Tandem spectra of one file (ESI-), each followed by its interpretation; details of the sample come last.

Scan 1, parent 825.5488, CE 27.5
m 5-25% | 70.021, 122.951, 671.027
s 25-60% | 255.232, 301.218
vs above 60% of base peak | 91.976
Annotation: Probably PC 36:5, C44H78NO8P, as [M+HCOO]-. The selected precursor is its M+1 isotope peak. (p = 0.71). It comes off at 483 s.

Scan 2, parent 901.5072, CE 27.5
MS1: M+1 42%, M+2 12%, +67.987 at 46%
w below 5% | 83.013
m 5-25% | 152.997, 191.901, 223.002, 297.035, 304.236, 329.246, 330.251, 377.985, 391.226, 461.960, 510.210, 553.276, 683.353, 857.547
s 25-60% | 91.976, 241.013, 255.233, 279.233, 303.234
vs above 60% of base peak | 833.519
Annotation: Peaks explained: 303.234 C20H31O2-, 255.233 C16H31O2-. Tentative composition C46H78O15P-. (p = 0.67). It comes off at 485 s.

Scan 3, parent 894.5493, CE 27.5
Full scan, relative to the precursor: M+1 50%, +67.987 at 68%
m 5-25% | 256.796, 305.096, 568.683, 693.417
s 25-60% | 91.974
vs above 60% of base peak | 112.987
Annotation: Fragments: 693.417 C38H62O9P-, 112.987 C4HO4-. Probably PS 40:6, C46H78NO10P, as [M+CH3COO]-. (p = 0.71). It comes off at 491 s.

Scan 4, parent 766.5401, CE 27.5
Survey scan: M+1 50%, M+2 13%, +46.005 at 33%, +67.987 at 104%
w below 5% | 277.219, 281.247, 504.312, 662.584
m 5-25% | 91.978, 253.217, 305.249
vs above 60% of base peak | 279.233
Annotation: Peaks explained: 305.249 C20H33O2-, 279.233 C18H31O2-. Ion C43H77NO8P-, likely [M-H]- of C43H78NO8P; structure open. Class: Glycerophospholipids. (p = 0.96). It comes off at 493 s.
Structure candidates, most likely first: CCCCCC=CCC=CCCCCCCCC(=O)OCC(COP(=O)(O)OCCN(C)C)OC(=O)CCCCCCCC=CCC=CCCCCC as [M-H]- (20%); CCCCCC=CCC=CCCCCCCCC(=O)OCC(OC(=O)CCCCCCCC=CCC=CCCCCC)OP(=O)(O)OCC[N+](C)(C)C as [M-H]- (4%); something else (76%)

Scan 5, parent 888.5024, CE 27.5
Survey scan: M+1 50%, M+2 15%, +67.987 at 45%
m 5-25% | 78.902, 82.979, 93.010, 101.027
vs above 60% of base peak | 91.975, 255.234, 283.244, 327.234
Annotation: Tentative composition C46H76NNaO12P-. Another ion of the same compound would help confirm this. (p = 0.73). It comes off at 496 s.

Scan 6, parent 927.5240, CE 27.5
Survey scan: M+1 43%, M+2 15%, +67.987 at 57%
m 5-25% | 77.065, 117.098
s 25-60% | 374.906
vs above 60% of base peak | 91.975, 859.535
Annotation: Tentative composition C48H80O15P-. (p = 0.52). It comes off at 499 s.

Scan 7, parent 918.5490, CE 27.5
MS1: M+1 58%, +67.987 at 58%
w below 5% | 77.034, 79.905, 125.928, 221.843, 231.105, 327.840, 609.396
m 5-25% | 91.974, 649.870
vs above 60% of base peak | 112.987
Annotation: Main product ions: 609.396 C34H58O7P-, 231.105 C14H15O3-, 112.987 C4HO4-. A weak lead: PS 42:8, C48H78NO10P, [M+CH3COO]-. (p = 0.54). It comes off at 499 s.

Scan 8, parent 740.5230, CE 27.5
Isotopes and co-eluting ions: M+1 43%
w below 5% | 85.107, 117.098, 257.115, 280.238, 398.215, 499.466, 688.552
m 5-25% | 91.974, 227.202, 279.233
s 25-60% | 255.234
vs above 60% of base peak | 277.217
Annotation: Assigned ions: 277.217 C18H29O2-, 255.234 C16H31O2-. Ion C41H75NO8P-, likely [M-H]- of C41H76NO8P; structure open. Class: Glycerophospholipids. (p = 0.89). It comes off at 502 s.
Structure candidates for C41H76NO8P [M-H]-, most likely first: CCC=CCC=CCC=CCCCCCCCC(=O)OCC(COP(=O)(O)OCCN(C)C)OC(=O)CCCCCCCCCCCCCCC (19%); CCC=CCC=CCC=CCCCCCCCC(=O)OC(COC(=O)CCCCCCCCCCCCCCC)COP(=O)(O)OCCN(C)C (18%); something else (63%)

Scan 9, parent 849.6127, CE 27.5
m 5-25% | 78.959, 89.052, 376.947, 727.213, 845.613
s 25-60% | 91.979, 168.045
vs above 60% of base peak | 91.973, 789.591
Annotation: Peaks explained: 789.591 C46H82N2O6P-, 78.959 O3P-. A weak lead: SM 42:6;O2, C47H85N2O6P, [M+HCOO]-. (p = 0.69). It comes off at 505 s.

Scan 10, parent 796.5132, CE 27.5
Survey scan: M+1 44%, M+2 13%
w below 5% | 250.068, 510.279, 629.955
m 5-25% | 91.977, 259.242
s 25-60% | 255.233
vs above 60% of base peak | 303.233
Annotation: Main product ions: 303.233 C20H31O2-, 259.242 C19H31-, 255.233 C16H31O2-. Ion C43H75NO10P-, likely [M-H]- of C43H76NO10P; structure open. Class: Glycerophospholipids. (p = 0.75). It comes off at 510 s.

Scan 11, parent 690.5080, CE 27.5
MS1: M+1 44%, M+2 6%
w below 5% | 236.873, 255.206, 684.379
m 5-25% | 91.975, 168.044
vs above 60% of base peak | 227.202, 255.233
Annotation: Fragments: 255.233 C16H31O2-, 227.202 C14H27O2-. Ion C37H73NO8P-, likely [M-H]- of C37H74NO8P; structure open. Class: Glycerophospholipids. (p = 0.86). It comes off at 514 s.
Structure candidates for C37H74NO8P [M-H]-, most likely first: CCCCCCCCCCCCCCCC(=O)OCC(COP(=O)(O)OCCN(C)C)OC(=O)CCCCCCCCCCCCC (30%); CCCCCCCCCCCCCCCC(=O)OC(COC(=O)CCCCCCCCCCCCC)COP(=O)(O)OCCN(C)C (24%); CCCCCCCCCCCCCC(=O)OCC(COP(=O)(OCC)OCCN(C)C)OC(=O)CCCCCCCCCCCCC (4%); something else (42%)

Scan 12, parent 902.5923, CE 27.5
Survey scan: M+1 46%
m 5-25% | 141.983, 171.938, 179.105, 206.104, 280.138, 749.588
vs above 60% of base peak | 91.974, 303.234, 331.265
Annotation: Assigned ions: 749.588 C45H82O6P-, 331.265 C22H35O2-, 303.234 C20H31O2-, 206.104 C8H16NO5-. Probably PC 42:8, C50H84NO8P, as [M+HCOO]-. (p = 0.80). It comes off at 514 s.

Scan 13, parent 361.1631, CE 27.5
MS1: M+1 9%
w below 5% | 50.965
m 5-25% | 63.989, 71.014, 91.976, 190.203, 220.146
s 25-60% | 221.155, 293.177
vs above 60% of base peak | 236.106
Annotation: Ion C18H26NaO6-, likely [M-H+HCOONa]- of C17H26O4; structure open. Another ion of the same compound would help confirm this. (p = 0.83). It comes off at 517 s.

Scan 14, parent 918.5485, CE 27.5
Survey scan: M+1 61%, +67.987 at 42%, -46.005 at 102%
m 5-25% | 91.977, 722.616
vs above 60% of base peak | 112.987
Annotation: Tentative composition C48H82NNaO12P-. Another ion of the same compound would help confirm this. (p = 0.68). It comes off at 520 s.

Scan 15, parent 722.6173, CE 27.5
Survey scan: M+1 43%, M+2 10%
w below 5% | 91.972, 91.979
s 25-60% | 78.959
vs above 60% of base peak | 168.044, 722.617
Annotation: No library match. Tentative formulas, best first: C39H85N3O6P- (score 0.22, explains 71%). It comes off at 520 s.

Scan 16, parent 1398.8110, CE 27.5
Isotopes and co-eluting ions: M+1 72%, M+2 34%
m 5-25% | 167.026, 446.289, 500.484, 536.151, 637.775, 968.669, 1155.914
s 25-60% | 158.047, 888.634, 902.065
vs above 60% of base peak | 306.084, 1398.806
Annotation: Fragments: 306.084 C11H16NO9-, 158.047 C6H8NO4-. Tentative composition C67H120N3O27-. (p = 0.58). It comes off at 520 s.
Structure candidates for C67H121N3O27 [M-H]-, most likely first: CCCCCCCCCCCCCC=CC(O)C(COC1OC(CO)C(OC2OC(CO)C(OC3OC(CO)C(O)C(O)C3NC(C)=O)C(OC3(C(=O)O)CC(O)C(NC(=O)CO)C(C(O)C(O)CO)O3)C2O)C(O)C1O)NC(=O)CCCCCCCCCCCCCCCCC (17%); something else (83%)

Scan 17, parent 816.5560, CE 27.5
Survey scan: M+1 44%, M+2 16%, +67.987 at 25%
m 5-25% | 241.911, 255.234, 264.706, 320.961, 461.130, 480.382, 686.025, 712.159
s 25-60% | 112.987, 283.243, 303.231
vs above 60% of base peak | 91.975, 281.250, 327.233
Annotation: Ion C47H79NO8P-, likely [M-H]- of C47H80NO8P; structure open. Class: Glycerophospholipids. A better scan would help confirm this. (p = 0.92). It comes off at 523 s.
Structure candidates for C47H80NO8P [M-H]-, most likely first: CCC=CCC=CCC=CCC=CCC=CCC=CCCC(=O)OCC(COP(=O)(O)OCCN(C)C)OC(=O)CCCCCCCC=CCCCCCCCC (11%); CCC=CCC=CCC=CCC=CCC=CCC=CCCC(=O)OC(COC(=O)CCCCCCCC=CCCCCCCCC)COP(=O)(O)OCCN(C)C (8%); CCC=CCC=CCC=CCC=CCC=CCCCC(=O)OCC(COP(=O)(O)OCCN(C)C)OC(=O)CCCCCCCCCC=CCC=CCCCCC (3%); something else (78%)

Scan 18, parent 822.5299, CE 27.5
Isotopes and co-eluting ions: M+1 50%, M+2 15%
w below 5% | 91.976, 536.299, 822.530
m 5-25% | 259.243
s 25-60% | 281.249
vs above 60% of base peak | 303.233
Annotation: Peaks explained: 303.233 C20H31O2-, 281.249 C18H33O2-, 259.243 C19H31-. Probably PS 39:5, C45H78NO10P, as [M-H]-. (p = 0.85). It comes off at 523 s.

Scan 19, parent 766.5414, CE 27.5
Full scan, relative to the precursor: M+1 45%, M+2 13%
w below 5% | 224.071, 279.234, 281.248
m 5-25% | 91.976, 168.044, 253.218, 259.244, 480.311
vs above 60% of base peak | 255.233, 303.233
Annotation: Peaks explained: 480.311 C23H47NO7P-, 303.233 C20H31O2-, 259.244 C19H31-, 255.233 C16H31O2-, 253.218 C16H29O2-, 168.044 C4H11NO4P-. Tentatively CCC=CCC=CCC=CCC=CCCCCCCC(=O)OCC(COP(=O)(O)OCCN(C)C)OC(=O)CCCCCCCCCCCCCCC or a related isomer (C43H78NO8P, [M-H]-). Class: Glycerophospholipids. (p = 0.53). It comes off at 523 s.
Structure candidates for C43H78NO8P [M-H]-, most likely first: CCCCCC=CCC=CCC=CCC=CCCCC(=O)OC(COC(=O)CCCCCCCCCCCCCCC)COP(=O)(O)OCCN(C)C (17%); CCC=CCC=CCC=CCC=CCCCCCCC(=O)OCC(COP(=O)(O)OCCN(C)C)OC(=O)CCCCCCCCCCCCCCC (6%); something else (77%)

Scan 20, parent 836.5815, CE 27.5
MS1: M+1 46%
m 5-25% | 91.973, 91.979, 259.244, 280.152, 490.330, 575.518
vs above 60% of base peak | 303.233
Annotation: Assigned ions: 490.330 C25H49NO6P-, 303.233 C20H31O2-, 259.244 C19H31-. Ion C47H83NO9P-, likely [M+HCOO]- of C46H82NO7P; structure open. Class: Glycerophospholipids. (p = 0.82). It comes off at 524 s.

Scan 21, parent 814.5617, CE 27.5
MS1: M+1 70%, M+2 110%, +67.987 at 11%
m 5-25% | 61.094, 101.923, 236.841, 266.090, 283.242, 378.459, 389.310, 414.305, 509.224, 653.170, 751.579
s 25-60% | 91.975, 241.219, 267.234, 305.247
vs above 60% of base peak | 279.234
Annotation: Main product ions: 305.247 C20H33O2-, 279.234 C18H31O2-, 267.234 C17H31O2-. Tentative composition C44H81NO10P-. It comes off at 524 s.

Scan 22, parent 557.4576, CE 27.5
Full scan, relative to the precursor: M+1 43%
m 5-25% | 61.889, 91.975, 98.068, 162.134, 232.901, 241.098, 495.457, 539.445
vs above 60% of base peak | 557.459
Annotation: Tentative composition C36H61O4-. A better scan would help confirm this. It comes off at 524 s.

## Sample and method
Mass spectrometer: Thermo Q Exactive Orbitrap
Run type: pooled QC
This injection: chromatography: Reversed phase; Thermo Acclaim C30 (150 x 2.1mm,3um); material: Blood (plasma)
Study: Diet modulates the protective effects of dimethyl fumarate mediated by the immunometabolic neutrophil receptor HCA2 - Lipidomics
